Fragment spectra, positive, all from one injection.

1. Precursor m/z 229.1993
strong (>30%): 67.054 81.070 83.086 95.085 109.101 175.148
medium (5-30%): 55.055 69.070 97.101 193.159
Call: Ion formula C13H26NO2+; adduct and structure open. What was isolated is the M+1 isotope of that ion. Eluted at 4.0 min.

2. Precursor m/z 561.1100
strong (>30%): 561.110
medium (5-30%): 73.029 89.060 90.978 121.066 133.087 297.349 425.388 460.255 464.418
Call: Formula candidates: C31H22NaO9+ 0.12. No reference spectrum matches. Eluted at 5.4 min.

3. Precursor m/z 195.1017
strong (>30%): 95.049 [C6H7O+ (C5H8O2 lost)] 167.070 [C9H11O3+ (C2H4 lost)]
medium (5-30%): 113.965 125.964 135.044 [C8H7O2+ (C3H8O lost)] 149.060 [C9H9O2+ (C2H6O lost)] 149.962 155.975 168.076 172.978
Call: Ion C11H15O3+, likely [M+H]+ of C11H14O3; structure open. Eluted at 5.3 min.

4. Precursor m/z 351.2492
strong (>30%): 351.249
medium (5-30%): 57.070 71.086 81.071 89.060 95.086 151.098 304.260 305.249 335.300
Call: Formula: undetermined. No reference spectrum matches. Eluted at 5.5 min.

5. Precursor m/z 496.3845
strong (>30%): 57.071 [C4H9+] 71.086 [C5H11+] 73.029 [C3H5O2+] 85.102 [C6H13+] 89.060 [C4H9O2+] 133.086 [C6H13O3+]
medium (5-30%): 115.965 283.177 [C12H27O7+] 447.352 451.374
Call: Ion C25H54NO8+, likely [M+NH4]+ of C25H50O8; structure open. Likely class: Carboxylic acids and derivatives. Eluted at 5.6 min.
Ranked candidates for C25H50O8 [M+NH4]+: 18% CCCCCCCCCCCCOCCOCCOCCOCCOCCOCCOC=O (in silico); 82% other

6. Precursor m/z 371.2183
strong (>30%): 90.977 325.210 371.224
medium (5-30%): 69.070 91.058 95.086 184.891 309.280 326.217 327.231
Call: Best ion formula, uncertain: C21H32NaO4+. Another ion of the same compound would help confirm this. Eluted at 5.4 min.

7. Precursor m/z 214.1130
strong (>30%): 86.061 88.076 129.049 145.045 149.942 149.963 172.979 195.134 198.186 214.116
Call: Formula: undetermined. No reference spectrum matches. Eluted at 2.7 min.

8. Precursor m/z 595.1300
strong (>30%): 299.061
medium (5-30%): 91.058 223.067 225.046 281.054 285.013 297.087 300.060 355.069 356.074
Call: Reads as siloxane background ion. Eluted at 5.6 min.

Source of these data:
Instrument: Q Exactive
Preparation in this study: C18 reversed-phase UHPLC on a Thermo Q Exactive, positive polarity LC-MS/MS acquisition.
Method: C18 RP-UHPLC, positive mode, Q Exactive
Run type: pooled QC
Data set: ONR HumanStudy
Accession: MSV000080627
